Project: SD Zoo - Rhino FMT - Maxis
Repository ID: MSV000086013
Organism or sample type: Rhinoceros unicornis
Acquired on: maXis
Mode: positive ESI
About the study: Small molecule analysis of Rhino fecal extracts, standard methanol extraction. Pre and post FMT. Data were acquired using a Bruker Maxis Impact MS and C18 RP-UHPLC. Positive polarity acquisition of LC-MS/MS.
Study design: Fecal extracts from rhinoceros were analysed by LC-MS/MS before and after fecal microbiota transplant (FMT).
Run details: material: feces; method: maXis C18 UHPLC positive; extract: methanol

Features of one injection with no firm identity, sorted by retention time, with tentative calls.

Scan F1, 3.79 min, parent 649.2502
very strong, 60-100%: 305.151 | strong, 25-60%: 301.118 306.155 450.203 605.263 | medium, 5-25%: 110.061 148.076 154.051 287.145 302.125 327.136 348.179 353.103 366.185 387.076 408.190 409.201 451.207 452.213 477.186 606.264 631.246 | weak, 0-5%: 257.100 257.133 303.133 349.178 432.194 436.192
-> Mass differences fit H2O to 631.246, CO2 to 605.263. Ranked ion formulas (unconfirmed): C27H41N2O16+ (97% of fragment height).

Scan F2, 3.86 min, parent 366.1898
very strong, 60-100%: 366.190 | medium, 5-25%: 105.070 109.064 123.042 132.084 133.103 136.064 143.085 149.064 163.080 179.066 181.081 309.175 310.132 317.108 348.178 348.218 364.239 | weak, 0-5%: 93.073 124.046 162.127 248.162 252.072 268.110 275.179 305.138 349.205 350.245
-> Composition C17H29NNaO6+; not identified further. This ion alone may not settle the call.

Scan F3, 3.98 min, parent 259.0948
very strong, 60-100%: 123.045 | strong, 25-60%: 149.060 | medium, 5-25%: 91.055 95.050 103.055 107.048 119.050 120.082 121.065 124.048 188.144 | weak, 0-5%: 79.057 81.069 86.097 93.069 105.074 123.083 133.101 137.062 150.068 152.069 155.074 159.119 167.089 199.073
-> Ranked ion formulas (unconfirmed): C10H15N2O6+ (86% of fragment height).

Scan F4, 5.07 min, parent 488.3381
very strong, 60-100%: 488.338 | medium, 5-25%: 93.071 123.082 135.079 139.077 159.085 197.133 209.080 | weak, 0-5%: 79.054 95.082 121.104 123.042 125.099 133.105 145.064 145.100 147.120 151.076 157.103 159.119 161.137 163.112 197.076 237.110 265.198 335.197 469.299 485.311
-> Ion formula probably C29H46NO5+.

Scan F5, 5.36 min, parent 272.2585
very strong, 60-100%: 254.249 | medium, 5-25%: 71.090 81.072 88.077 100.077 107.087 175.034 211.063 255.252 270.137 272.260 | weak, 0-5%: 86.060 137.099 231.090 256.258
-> Likely formula C16H33NO2 ([M+H]+, ion C16H34NO2+). (p = 0.79).
Peak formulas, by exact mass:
81.072 C6H9+
86.060 C4H8NO+
88.077 C4H10NO+
100.077 C5H10NO+
107.087 C8H11+
254.249 C16H32NO+
272.260 C16H34NO2+ precursor
Candidates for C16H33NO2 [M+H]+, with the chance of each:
CCCCCCCCCCCCN1CCOC(O)C1 (in silico), p=0.11
none of these, p=0.89

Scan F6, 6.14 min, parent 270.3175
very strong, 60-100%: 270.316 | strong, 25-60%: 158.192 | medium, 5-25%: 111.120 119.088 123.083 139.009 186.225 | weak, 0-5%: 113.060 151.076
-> Ion formula probably C18H40N+. (p = 0.81).
Peak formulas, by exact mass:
111.120 C8H15+
158.192 C10H24N+
186.225 C12H28N+
270.316 C18H40N+ precursor

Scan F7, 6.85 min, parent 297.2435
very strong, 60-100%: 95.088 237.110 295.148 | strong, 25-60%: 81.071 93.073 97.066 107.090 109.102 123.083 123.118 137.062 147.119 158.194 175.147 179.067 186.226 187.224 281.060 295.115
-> Likely formula C18H32O3 ([M+H]+, ion C18H33O3+). Much of the strong signal is not assigned to this ion.
